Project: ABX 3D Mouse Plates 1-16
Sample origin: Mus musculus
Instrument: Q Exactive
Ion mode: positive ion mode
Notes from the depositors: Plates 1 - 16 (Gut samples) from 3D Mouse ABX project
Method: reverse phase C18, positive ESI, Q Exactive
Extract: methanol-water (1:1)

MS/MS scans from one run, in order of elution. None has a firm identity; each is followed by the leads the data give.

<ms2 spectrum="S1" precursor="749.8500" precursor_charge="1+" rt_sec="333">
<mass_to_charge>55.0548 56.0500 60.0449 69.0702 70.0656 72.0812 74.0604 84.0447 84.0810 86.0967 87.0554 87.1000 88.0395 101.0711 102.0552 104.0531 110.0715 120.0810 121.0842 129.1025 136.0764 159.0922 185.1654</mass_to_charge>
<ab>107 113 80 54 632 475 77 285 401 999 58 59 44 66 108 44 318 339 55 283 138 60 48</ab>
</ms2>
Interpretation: By mass alone: 159.0922 C10H11N2+, 136.0764 C8H10NO+, 129.1025 C6H13N2O+, 120.0810 C8H10N+, 110.0715 C5H8N3+, 102.0552 C4H8NO2+, 101.0711 C4H9N2O+, 87.0554 C3H7N2O+, 86.0967 C5H12N+, 84.0810 C5H10N+, 84.0447 C4H6NO+, 74.0604 C3H8NO+, 72.0812 C4H10N+, 70.0656 C4H8N+, 69.0702 C5H9+, 60.0449 C2H6NO+, 56.0500 C3H6N+, 55.0548 C4H7+. Possible markers: 120.0810 (phenylalanine immonium), 110.0715 (histidine immonium), 86.0967 (leucine or isoleucine immonium).

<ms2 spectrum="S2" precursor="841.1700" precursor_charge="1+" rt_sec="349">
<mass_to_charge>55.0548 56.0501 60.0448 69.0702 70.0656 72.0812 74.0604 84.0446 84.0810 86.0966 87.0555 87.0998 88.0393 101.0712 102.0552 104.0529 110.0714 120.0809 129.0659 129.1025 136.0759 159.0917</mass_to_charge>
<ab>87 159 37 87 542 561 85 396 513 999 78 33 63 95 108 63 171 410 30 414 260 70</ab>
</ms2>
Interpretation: By mass alone: 159.0917 C10H11N2+, 136.0759 C8H10NO+, 129.1025 C6H13N2O+, 120.0809 C8H10N+, 110.0714 C5H8N3+, 102.0552 C4H8NO2+, 101.0712 C4H9N2O+, 88.0393 C3H6NO2+, 87.0555 C3H7N2O+, 86.0966 C5H12N+, 84.0810 C5H10N+, 84.0446 C4H6NO+, 74.0604 C3H8NO+, 72.0812 C4H10N+, 70.0656 C4H8N+, 69.0702 C5H9+, 56.0501 C3H6N+, 55.0548 C4H7+. Possible markers: 136.0759 (tyrosine immonium), 120.0809 (phenylalanine immonium), 110.0714 (histidine immonium).

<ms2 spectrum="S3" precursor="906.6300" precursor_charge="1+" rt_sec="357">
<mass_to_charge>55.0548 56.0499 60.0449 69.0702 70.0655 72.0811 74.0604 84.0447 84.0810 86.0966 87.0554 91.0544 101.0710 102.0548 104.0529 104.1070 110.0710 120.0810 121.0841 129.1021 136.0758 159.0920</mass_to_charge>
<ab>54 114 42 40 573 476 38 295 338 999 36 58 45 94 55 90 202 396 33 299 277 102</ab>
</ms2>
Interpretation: By mass alone: 159.0920 C10H11N2+, 136.0758 C8H10NO+, 129.1021 C6H13N2O+, 120.0810 C8H10N+, 110.0710 C5H8N3+, 104.1070 C5H14NO+, 102.0548 C4H8NO2+, 91.0544 C7H7+, 86.0966 C5H12N+, 84.0810 C5H10N+, 84.0447 C4H6NO+, 72.0811 C4H10N+, 70.0655 C4H8N+, 56.0499 C3H6N+, 55.0548 C4H7+. Possible markers: 136.0758 (tyrosine immonium), 120.0810 (phenylalanine immonium), 110.0710 (histidine immonium).

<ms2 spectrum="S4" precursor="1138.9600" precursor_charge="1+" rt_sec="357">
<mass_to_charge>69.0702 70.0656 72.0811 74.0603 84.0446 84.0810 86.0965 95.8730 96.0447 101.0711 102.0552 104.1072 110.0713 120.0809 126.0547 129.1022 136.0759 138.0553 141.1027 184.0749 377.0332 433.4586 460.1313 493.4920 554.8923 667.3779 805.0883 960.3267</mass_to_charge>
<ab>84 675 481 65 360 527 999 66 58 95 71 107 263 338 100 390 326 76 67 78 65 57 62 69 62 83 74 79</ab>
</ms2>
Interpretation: By mass alone: 141.1027 C7H13N2O+, 138.0553 C7H8NO2+, 136.0759 C8H10NO+, 129.1022 C6H13N2O+, 120.0809 C8H10N+, 110.0713 C5H8N3+, 104.1072 C5H14NO+, 102.0552 C4H8NO2+, 101.0711 C4H9N2O+, 96.0447 C5H6NO+, 86.0965 C5H12N+, 84.0810 C5H10N+, 84.0446 C4H6NO+, 74.0603 C3H8NO+, 72.0811 C4H10N+, 70.0656 C4H8N+, 69.0702 C5H9+. Possible markers: 136.0759 (tyrosine immonium), 120.0809 (phenylalanine immonium), 110.0713 (histidine immonium).

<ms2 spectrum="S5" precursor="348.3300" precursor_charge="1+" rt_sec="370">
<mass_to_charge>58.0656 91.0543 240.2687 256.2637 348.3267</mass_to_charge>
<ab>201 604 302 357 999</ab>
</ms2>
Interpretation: By mass alone: 91.0543 C7H7+, 58.0656 C3H8N+. Possible markers: 91.0543 (benzyl or tropylium).

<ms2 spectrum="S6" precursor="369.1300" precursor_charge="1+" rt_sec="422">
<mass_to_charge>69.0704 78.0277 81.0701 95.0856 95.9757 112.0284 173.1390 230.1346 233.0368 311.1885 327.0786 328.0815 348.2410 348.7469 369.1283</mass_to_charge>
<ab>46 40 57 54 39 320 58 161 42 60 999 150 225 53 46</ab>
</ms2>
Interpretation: By mass alone: 95.0856 C7H11+, 81.0701 C6H9+.

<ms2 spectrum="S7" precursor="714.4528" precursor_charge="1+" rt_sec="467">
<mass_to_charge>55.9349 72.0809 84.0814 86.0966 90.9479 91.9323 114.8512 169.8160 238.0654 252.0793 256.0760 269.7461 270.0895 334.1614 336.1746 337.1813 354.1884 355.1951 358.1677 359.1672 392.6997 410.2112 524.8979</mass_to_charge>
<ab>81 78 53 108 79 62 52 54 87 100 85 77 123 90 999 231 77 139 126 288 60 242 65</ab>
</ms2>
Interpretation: By mass alone: 86.0966 C5H12N+, 84.0814 C5H10N+, 72.0809 C4H10N+.

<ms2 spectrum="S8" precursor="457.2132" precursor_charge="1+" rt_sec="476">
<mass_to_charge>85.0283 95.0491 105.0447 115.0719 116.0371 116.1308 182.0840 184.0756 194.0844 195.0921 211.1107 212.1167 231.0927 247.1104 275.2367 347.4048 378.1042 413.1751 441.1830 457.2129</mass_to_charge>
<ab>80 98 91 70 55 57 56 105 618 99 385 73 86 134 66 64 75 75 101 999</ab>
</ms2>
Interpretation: Likely Sudan Black B, CC1(C)Nc2cccc3c(N=Nc4ccc(N=Nc5ccccc5)c5ccccc45)ccc(c23)N1 (C29H24N6, [M+H]+). Class: Quinolines and derivatives.
Peak assignments: 457.2129 precursor | 441.1830 C28H21N6+ loss of CH4 | 413.1751 C28H21N4+ loss of CH4N2 | 247.1104 C16H13N3+• | 231.0927 C16H11N2+ from *c1ccc(N=Nc2ccccc2)c2ccccc12 | 211.1107 C13H13N3+• | 195.0921 C13H11N2+ | 194.0844 C13H10N2+• | 184.0756 C10H8N4+• | 105.0447 C6H5N2+ from *N=Nc1ccccc1
Structure candidates for C29H24N6 [M+H]+, most likely first: Sudan Black B, CC1(C)Nc2cccc3c(N=Nc4ccc(N=Nc5ccccc5)c5ccccc45)ccc(c23)N1 (0.77) | CC1(C)Nc2cccc3ccc(N=Nc4ccc(N=Nc5ccccc5)c5ccccc45)c(c23)N1 (0.03) | something else (0.20)

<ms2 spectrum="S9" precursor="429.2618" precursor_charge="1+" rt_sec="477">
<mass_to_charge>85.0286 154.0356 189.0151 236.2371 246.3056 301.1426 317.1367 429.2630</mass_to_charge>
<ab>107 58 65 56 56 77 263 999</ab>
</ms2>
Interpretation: Tentative composition C24H38NaO5+.
Peak assignments: 429.2630 precursor | 317.1367 C16H22NaO5+ | 301.1426 C16H22NaO4+ | 189.0151 C8H6NaO4+ | 85.0286 C4H5O2+

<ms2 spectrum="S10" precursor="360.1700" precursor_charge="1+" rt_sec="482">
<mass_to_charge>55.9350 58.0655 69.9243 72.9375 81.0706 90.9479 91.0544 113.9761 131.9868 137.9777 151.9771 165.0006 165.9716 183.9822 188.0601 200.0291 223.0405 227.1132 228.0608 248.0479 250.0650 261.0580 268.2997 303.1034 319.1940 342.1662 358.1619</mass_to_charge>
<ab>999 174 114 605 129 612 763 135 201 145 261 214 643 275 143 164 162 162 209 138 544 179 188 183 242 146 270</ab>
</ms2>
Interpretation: By mass alone: 91.0544 C7H7+, 81.0706 C6H9+, 58.0655 C3H8N+. Possible markers: 91.0544 (benzyl or tropylium).

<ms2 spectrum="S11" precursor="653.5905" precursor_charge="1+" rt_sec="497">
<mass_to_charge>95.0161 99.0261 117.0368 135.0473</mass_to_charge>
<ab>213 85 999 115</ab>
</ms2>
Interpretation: Candidate ion formulas, none certain: C41H81O3S+ (score 0.44, explains 65%).

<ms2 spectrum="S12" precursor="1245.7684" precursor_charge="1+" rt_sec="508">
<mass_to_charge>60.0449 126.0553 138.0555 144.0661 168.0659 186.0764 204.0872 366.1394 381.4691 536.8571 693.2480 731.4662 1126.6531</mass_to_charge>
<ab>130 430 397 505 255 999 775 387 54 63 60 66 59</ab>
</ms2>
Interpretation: Ion C60H113N2O24+, likely [M+H]+ of C60H112N2O24; structure open. Class: Sphingolipids.
Peak assignments: 366.1394 C14H24NO10+ | 204.0872 C8H14NO5+ | 186.0764 C8H12NO4+ | 168.0659 C8H10NO3+ | 144.0661 C6H10NO3+ | 138.0555 C7H8NO2+ | 126.0553 C6H8NO2+ | 60.0449 C2H6NO+
Structure candidates for C60H112N2O24 [M+H]+, most likely first: GA1 t18:0/16:0, CCCCCCCCCCCCCCCC(=O)NC(COC1OC(CO)C(OC2OC(CO)C(OC3OC(CO)C(O)C(OC4OC(CO)C(O)C(O)C4O)C3NC(C)=O)C(O)C2O)C(O)C1O)C(O)C(O)CCCCCCCCCCCCCC (0.10) | Gb4Cer t18:0/16:0, CCCCCCCCCCCCCCCC(=O)NC(COC1OC(CO)C(OC2OC(CO)C(OC3OC(CO)C(O)C(OC4OC(CO)C(O)C(O)C4NC(C)=O)C3O)C(O)C2O)C(O)C1O)C(O)C(O)CCCCCCCCCCCCCC (0.07) | iGb4Cer t18:0/16:0, CCCCCCCCCCCCCCCC(=O)NC(COC1OC(CO)C(OC2OC(CO)C(O)C(OC3OC(CO)C(O)C(OC4OC(CO)C(O)C(O)C4NC(C)=O)C3O)C2O)C(O)C1O)C(O)C(O)CCCCCCCCCCCCCC (0.07) | something else (0.76)

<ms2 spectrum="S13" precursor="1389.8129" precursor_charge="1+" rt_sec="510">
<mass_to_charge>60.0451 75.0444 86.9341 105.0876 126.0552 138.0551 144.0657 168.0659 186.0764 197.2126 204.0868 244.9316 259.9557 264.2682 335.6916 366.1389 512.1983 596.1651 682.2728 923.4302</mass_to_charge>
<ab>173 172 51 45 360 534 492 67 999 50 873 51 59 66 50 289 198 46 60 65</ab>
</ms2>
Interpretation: Ion C66H121N2O28+, likely [M+H]+ of C66H120N2O28; structure open.
Peak assignments: 923.4302 C34H71N2O26+ | 512.1983 C20H34NO14+ | 366.1389 C14H24NO10+ | 264.2682 C18H34N+ | 204.0868 C8H14NO5+ | 186.0764 C8H12NO4+ | 168.0659 C8H10NO3+ | 144.0657 C6H10NO3+ | 138.0551 C7H8NO2+ | 126.0552 C6H8NO2+ | 75.0444 C3H7O2+ | 60.0451 C2H6NO+

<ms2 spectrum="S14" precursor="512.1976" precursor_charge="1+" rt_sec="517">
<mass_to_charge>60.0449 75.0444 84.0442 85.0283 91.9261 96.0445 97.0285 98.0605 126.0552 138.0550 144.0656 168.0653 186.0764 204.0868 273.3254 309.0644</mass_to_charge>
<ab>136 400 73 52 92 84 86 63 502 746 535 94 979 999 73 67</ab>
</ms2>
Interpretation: [M+H-H2O]+ of C20H35NO15; probably Glycan Le-A Trisaccharide, CC(=O)NC1C(O)OC(CO)C(OC2OC(C)C(O)C(O)C2O)C1OC1OC(CO)C(O)C(O)C1O or a near isomer.
Peak assignments: 204.0868 C8H14NO5+ | 186.0764 C8H12NO4+ | 168.0653 C8H10NO3+ | 144.0656 C6H10NO3+ | 138.0550 C7H8NO2+ | 126.0552 C6H8NO2+ | 98.0605 C5H8NO+ | 97.0285 C5H5O2+ | 96.0445 C5H6NO+ | 85.0283 C4H5O2+ | 84.0442 C4H6NO+ | 75.0444 C3H7O2+ | 60.0449 C2H6NO+

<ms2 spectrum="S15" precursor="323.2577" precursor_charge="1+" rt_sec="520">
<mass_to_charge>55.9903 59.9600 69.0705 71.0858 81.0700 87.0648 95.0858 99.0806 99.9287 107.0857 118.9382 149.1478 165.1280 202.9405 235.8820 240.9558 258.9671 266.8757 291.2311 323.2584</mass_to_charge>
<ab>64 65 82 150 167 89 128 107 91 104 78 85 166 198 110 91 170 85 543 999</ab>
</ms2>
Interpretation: Tentative composition C20H35O3+.
Peak assignments: 323.2584 precursor | 291.2311 C19H31O2+ loss of CH4O | 165.1280 C11H17O+ | 107.0857 C8H11+ | 99.0806 C6H11O+ | 95.0858 C7H11+ | 81.0700 C6H9+ | 71.0858 C5H11+ | 69.0705 C5H9+
